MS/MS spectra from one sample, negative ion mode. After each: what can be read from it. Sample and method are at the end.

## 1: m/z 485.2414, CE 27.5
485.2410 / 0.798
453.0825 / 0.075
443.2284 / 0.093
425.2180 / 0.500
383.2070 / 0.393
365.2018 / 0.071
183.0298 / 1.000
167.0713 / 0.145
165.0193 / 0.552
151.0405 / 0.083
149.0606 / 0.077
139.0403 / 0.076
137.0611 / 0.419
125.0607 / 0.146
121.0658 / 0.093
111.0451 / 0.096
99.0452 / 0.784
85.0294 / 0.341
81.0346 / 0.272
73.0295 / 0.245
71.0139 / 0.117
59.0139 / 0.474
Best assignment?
Low-mass fragments fit 139.0403 C7H7O3-, 137.0611 C8H9O2-, 125.0607 C7H9O2-, 121.0658 C8H9O-, 111.0451 C6H7O2-, 99.0452 C5H7O2-, 85.0294 C4H5O2-, 81.0346 C5H5O-, 73.0295 C3H5O2-, 71.0139 C3H3O2-, 59.0139 C2H3O2-.

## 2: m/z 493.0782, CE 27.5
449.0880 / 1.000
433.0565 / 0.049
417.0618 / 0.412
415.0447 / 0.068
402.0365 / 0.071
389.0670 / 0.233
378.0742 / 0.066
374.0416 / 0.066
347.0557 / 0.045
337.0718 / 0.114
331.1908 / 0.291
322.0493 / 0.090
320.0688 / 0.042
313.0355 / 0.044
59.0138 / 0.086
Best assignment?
Best ion formula, uncertain: C25H17O11-.
Possible structures for C25H18O11 [M-H]- (probability): 18% 11-O-Demethyl-7-methoxypradinone II, COc1c2c(c(O)c3c1C(O)C(O)c1cc(C)c(C(=O)O)c(O)c1-3)C(=O)c1cc(O)cc(O)c1C2=O | 82% none of these
Fragment ions: 59.0138 C2H3O2- | 313.0355 C16H9O7- | 337.0718 C19H13O6- | 347.0557 C20H11O6- | 389.0670 C22H13O7- | 417.0618 C23H13O8- loss of C2H4O3 | 433.0565 C23H13O9- loss of C2H4O2 | 449.0880 C24H17O9- loss of CO2

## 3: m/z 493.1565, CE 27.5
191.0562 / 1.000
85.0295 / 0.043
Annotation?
Best ion formula, uncertain: C20H29O14-.
Fragment ions: 85.0295 C4H5O2- | 191.0562 C7H11O6-

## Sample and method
Species named by the depositors: Taxus wallichiana var. chinensis
MS platform: Q Exactive
Project: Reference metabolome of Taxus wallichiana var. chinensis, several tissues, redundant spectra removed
